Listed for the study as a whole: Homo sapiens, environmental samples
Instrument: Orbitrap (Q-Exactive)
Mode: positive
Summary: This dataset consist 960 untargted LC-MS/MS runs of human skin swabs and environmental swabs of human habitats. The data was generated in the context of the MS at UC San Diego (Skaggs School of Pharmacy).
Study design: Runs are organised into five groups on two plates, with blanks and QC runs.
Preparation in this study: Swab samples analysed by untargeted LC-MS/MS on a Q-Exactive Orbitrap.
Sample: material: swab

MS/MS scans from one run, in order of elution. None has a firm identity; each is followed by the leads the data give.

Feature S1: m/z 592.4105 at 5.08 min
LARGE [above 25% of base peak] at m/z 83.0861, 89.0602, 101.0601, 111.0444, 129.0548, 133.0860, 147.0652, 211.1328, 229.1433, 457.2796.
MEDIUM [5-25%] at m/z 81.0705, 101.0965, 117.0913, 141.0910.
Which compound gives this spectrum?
Small ions: 101.0965 C6H13O+, 101.0601 C5H9O2+, 89.0602 C4H9O2+, 83.0861 C6H11+, 81.0705 C6H9+. Commonly read as 89.0602 (polyethylene glycol unit), though other structures fit. No formula scored well. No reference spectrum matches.

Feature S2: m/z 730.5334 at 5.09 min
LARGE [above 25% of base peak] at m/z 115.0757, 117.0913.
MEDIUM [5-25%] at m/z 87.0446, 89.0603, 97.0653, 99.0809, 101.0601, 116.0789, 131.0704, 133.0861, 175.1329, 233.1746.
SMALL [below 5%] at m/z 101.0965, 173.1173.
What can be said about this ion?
Small ions: 101.0601 C5H9O2+, 99.0809 C6H11O+, 97.0653 C6H9O+, 89.0603 C4H9O2+, 87.0446 C4H7O2+. No formula scored well. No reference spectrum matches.

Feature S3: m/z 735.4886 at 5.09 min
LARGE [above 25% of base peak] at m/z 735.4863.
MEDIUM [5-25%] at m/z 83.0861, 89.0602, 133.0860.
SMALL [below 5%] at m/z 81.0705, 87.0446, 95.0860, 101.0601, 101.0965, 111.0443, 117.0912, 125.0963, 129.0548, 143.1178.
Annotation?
Ion C38H71O13+, likely [M+H]+ of C38H70O13; structure open. A better scan would help confirm this.
Candidates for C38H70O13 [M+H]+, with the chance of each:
CC(C)(C)CC(C)(C)c1ccc(OCCOCCOCCOCCOCCOCCOCCOCCOCCOCCOCCOCCO)cc1, p=33%
CCCCCCCCc1ccc(OCCOCCOCCOCCOCCOCCOCCOCCOCCOCCOCCOCCO)cc1, p=4%
not listed, p=63%
Peak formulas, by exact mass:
735.4863: precursor
129.0548: C6H9O3+
125.0963: C8H13O+
117.0912: C6H13O2+
111.0443: C6H7O2+
101.0965: C6H13O+
101.0601: C5H9O2+
95.0860: C7H11+
89.0602: C4H9O2+
87.0446: C4H7O2+
83.0861: C6H11+
81.0705: C6H9+

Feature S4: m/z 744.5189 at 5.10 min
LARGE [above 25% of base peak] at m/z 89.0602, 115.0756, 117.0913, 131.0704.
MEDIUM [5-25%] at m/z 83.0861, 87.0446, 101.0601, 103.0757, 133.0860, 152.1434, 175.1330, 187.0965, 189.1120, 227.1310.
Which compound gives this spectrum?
Small ions: 152.1434 C10H18N+, 101.0601 C5H9O2+, 89.0602 C4H9O2+, 87.0446 C4H7O2+, 83.0861 C6H11+. Commonly read as 89.0602 (polyethylene glycol unit), though other structures fit. Ranked ion formulas (unconfirmed): C40H75NO9P+, score 0.48. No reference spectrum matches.

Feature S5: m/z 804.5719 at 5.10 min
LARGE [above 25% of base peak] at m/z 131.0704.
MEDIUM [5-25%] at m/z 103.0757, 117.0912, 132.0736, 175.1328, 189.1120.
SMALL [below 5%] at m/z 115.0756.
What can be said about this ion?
Tentative composition C39H82NO15+. A better scan would help confirm this.
Peak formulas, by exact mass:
189.1120: C9H17O4+
175.1328: C9H19O3+
131.0704: C6H11O3+
117.0912: C6H13O2+
115.0756: C6H11O2+
103.0757: C5H11O2+

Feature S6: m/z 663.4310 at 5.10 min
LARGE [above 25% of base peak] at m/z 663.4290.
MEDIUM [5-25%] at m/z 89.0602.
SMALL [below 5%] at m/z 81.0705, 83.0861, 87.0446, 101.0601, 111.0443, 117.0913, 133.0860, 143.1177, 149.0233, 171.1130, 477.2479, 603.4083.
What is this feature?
Tentative composition C32H64NaO12+. This ion alone may not settle the call.
Peak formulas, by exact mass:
663.4290: precursor
603.4083: C30H60NaO10+ (C2H4O2 lost)
149.0233: C8H5O3+
117.0913: C6H13O2+
111.0443: C6H7O2+
101.0601: C5H9O2+
89.0602: C4H9O2+
87.0446: C4H7O2+
83.0861: C6H11+
81.0705: C6H9+

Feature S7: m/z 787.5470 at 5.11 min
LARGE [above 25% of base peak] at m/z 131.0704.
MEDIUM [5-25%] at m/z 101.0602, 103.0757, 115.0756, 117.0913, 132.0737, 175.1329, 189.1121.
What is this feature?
Small ions: 103.0757 C5H11O2+, 101.0602 C5H9O2+. No formula scored well. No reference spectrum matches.

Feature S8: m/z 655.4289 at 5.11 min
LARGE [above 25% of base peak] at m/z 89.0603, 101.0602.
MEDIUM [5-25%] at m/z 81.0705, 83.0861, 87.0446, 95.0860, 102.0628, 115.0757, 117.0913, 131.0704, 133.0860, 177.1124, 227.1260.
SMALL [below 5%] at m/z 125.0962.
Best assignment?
Small ions: 101.0602 C5H9O2+, 95.0860 C7H11+, 89.0603 C4H9O2+, 87.0446 C4H7O2+, 83.0861 C6H11+, 81.0705 C6H9+. Commonly read as 89.0603 (polyethylene glycol unit), though other structures fit. Ranked ion formulas (unconfirmed): C32H63O13+, score 0.14. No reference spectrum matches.
